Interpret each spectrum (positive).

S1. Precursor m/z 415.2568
(102.0552 102) <C4H8NO2+>
(103.0391 1000) <C4H7O3+>
(103.0755 141) <C5H11O2+>
(110.0714 183) <C5H8N3+>
(116.0708 149) <C5H10NO2+>
(120.0810 286)
(129.1024 484)
(130.0864 89) <C6H12NO2+>
(132.1022 117) <C6H14NO2+>
(133.0862 81) <C6H13O3+>
(136.0619 94)
(136.0759 177) <C8H10NO+>
(141.1023 161) <C7H13N2O+>
(147.0655 208) <C6H11O4+>
(147.1129 103) <C6H15N2O2+>
(148.0616 82)
(155.0817 88) <C7H11N2O2+>
(156.0771 77) <C6H10N3O2+>
(169.1340 149) <C9H17N2O+>
(171.1132 373) <C8H15N2O2+>
(181.1337 316) <C10H17N2O+>
(191.0921 107)
(195.1497 108) <C11H19N2O+>
(197.1286 235) <C10H17N2O2+>
(199.1080 372) <C9H15N2O3+>
(204.1248 444)
(207.1133 596) <C11H15N2O2+>
(207.1232 87) <C9H19O5+>
(209.1288 193) <C11H17N2O2+>
(217.1551 192) <C10H21N2O3+>
(235.1184 124) <C10H19O6+>
(298.1763 200) <C14H24N3O4+>
(303.1303 104) <C11H19N4O6+>
(314.2079 289) <C15H28N3O4+>
(323.1703 78)
(415.2551 396) <precursor>
Result: Likely formula C19H34N4O6 ([M+H]+, ion C19H35N4O6+). A better scan would help confirm this. RT 2.4 min.

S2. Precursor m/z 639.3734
(120.0807 20)
(129.1024 58)
(141.1024 51) <C7H13N2O+>
(148.0607 20)
(166.0867 27)
(169.0974 93) <C8H13N2O2+>
(183.1496 25)
(195.1131 32)
(199.1807 29)
(217.0822 23)
(227.1758 47) <C12H23N2O2+>
(245.0774 60)
(245.1136 301) <C10H17N2O5+>
(277.1187 37)
(310.1764 22)
(314.0984 23)
(332.1093 38)
(342.0948 49)
(342.1665 1000) <C15H24N3O6+>
(343.1700 89)
(344.1451 22)
(360.1043 139) <C13H18N3O9+>
(361.1079 53)
(413.2035 101) <C18H29N4O7+>
(525.1829 31)
(526.1867 21)
Result: Likely formula C30H50N6O9 ([M+H]+, ion C30H51N6O9+). RT 2.4 min.

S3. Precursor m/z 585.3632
(110.0715 45) <C5H8N3+>
(120.0810 23)
(129.1024 221)
(130.0501 20)
(136.0760 24)
(148.0608 37)
(169.1339 54) <C9H17N2O+>
(183.1494 29)
(197.1288 91) <C10H17N2O2+>
(199.1081 133) <C9H15N2O3+>
(211.1445 31)
(227.1031 594) <C10H15N2O4+>
(228.1069 31)
(228.1709 22)
(243.1345 102) <C11H19N2O4+>
(245.1138 42)
(261.1451 91)
(326.1716 94) <C15H24N3O5+>
(340.1873 131) <C16H26N3O5+>
(358.1980 1000) <C16H28N3O6+>
(359.2016 107)
(411.2607 36)
(439.2560 37)
(457.2669 55) <C21H37N4O7+>
(487.2407 125)
(541.3451 34)
(585.3678 115) <precursor>
Result: Best ion formula, uncertain: C27H49N6O8+. RT 2.3 min.

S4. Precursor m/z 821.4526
(110.0714 49) <C5H8N3+>
(120.0810 57)
(127.0869 89) <C6H11N2O+>
(129.1024 596)
(143.0822 68) <C6H11N2O2+>
(155.0817 48) <C7H11N2O2+>
(171.0766 177) <C7H11N2O3+>
(183.1496 60) <C10H19N2O+>
(189.0872 169) <C7H13N2O4+>
(211.1445 133) <C11H19N2O2+>
(213.1238 80) <C10H17N2O3+>
(218.1505 193) <C9H20N3O3+>
(226.1554 811) <C11H20N3O2+>
(280.1299 174)
(280.1657 141) <C14H22N3O3+>
(295.1772 54) <C14H23N4O3+>
(297.1931 77) <C14H25N4O3+>
(306.1459 57)
(315.2033 992)
(316.2067 56)
(325.1876 658)
(340.1993 79)
(365.2193 71)
(367.1983 69)
(412.2202 87)
(422.2447 50) <C25H32N3O3+>
(429.2466 97)
(462.2358 81) <C22H32N5O6+>
(505.3152 83)
(507.2567 62)
(533.3101 61)
(622.3571 119)
(639.3823 174) <C29H51N8O8+>
(640.3876 50)
(715.3782 67) <C34H51N8O9+>
(821.4542 1000) <precursor>
Result: Likely formula C37H60N10O11 ([M+H]+, ion C37H61N10O11+). RT 2.3 min.

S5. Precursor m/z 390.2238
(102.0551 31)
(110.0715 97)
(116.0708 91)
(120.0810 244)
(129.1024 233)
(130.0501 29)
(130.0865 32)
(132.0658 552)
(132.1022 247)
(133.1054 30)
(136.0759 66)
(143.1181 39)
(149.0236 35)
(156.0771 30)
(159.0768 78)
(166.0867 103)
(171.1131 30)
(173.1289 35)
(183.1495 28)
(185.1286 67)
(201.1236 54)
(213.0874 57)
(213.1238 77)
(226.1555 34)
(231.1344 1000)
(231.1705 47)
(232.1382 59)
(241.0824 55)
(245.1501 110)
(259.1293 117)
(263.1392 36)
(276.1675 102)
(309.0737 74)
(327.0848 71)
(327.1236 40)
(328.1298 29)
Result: Small ions: 166.0867 C9H12NO2+, 159.0768 C6H11N2O3+, 136.0759 C8H10NO+, 132.1022 C6H14NO2+, 132.0658 C5H10NO3+, 116.0708 C5H10NO2+, 110.0715 C5H8N3+. Formula candidates: C17H32N3O7+, score 0.43. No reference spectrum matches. RT 2.3 min.

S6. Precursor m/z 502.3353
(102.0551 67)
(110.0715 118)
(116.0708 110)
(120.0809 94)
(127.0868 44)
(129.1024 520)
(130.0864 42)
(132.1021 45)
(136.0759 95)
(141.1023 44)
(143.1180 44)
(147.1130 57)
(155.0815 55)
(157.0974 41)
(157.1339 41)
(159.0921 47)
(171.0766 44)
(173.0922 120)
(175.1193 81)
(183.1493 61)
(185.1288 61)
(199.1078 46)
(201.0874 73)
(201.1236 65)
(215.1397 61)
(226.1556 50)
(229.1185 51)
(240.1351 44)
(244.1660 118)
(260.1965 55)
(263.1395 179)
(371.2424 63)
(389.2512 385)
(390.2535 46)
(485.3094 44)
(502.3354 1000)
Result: Small ions: 173.0922 C7H13N2O3+, 171.0766 C7H11N2O3+, 159.0921 C10H11N2+, 157.1339 C8H17N2O+, 157.0974 C7H13N2O2+, 155.0815 C7H11N2O2+, 147.1130 C6H15N2O2+, 143.1180 C7H15N2O+, 141.1023 C7H13N2O+, 136.0759 C8H10NO+, 132.1021 C6H14NO2+, 130.0864 C6H12NO2+, 127.0868 C6H11N2O+, 116.0708 C5H10NO2+, 110.0715 C5H8N3+, 102.0551 C4H8NO2+. Possible markers: 136.0759 (tyrosine immonium), 110.0715 (histidine immonium). Formula: undetermined. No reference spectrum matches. RT 2.2 min.

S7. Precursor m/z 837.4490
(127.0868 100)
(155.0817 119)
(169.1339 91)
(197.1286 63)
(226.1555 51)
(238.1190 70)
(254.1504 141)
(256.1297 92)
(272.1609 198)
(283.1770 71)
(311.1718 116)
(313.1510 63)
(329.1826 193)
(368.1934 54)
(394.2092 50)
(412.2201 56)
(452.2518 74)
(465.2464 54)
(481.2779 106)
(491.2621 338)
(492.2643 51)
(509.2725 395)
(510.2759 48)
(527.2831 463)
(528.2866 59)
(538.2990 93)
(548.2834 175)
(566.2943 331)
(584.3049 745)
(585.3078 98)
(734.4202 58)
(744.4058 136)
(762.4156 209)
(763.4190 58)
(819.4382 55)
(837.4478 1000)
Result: Losses from the precursor: C2H5NO2 to 762.4156. Small ions: 169.1339 C9H17N2O+, 155.0817 C7H11N2O2+, 127.0868 C6H11N2O+. Formula: undetermined. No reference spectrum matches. RT 2.3 min.

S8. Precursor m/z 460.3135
(101.0711 74) <C4H9N2O+>
(102.0550 103) <C4H8NO2+>
(104.0530 118)
(105.0661 78) <C3H9N2O2+>
(110.0715 163) <C5H8N3+>
(116.0708 222) <C5H10NO2+>
(120.0810 328)
(129.1024 1000)
(130.0502 152) <C5H8NO3+>
(130.0865 80) <C6H12NO2+>
(132.1022 81) <C6H14NO2+>
(136.0759 188) <C8H10NO+>
(147.1130 92) <C6H15N2O2+>
(148.0607 179) <C5H10NO4+>
(155.1182 77) <C8H15N2O+>
(166.0867 73) <C9H12NO2+>
(173.1289 72) <C8H17N2O2+>
(182.0815 88) <C9H12NO3+>
(183.1131 83) <C9H15N2O2+>
(183.1495 77) <C10H19N2O+>
(187.1081 62) <C8H15N2O3+>
(199.1079 69) <C9H15N2O3+>
(201.1239 138) <C9H17N2O3+>
(213.1238 73) <C10H17N2O3+>
(215.1393 93) <C10H19N2O3+>
(216.0982 273) <C8H14N3O4+>
(217.1188 75) <C9H17N2O4+>
(219.1340 108) <C9H19N2O4+>
(229.1189 64) <C10H17N2O4+>
(241.0823 61) <C10H13N2O5+>
(242.1864 152) <C12H24N3O2+>
(251.1760 66) <C14H23N2O2+>
(258.1091 85) <C10H16N3O5+>
(279.1341 247)
(399.2357 65)
(460.3137 249) <precursor>
Result: Likely formula C21H41N5O6 ([M+H]+, ion C21H42N5O6+). RT 2.3 min.

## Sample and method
Species: Herbaspirillum sp. CF444
Mass spectrometer: Q Exactive
Preparation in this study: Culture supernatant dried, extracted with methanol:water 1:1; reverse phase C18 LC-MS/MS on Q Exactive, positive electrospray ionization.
Sample metadata: method: C18 reverse phase, positive mode, Q Exactive; material: culture supernatant; extract: methanol-water (1:1); strain: Herbaspirillum sp. CF444; medium: R2A
Data set: Populus trees 153 microbial isolates
Keywords: Populus tree, Plant-microbiome
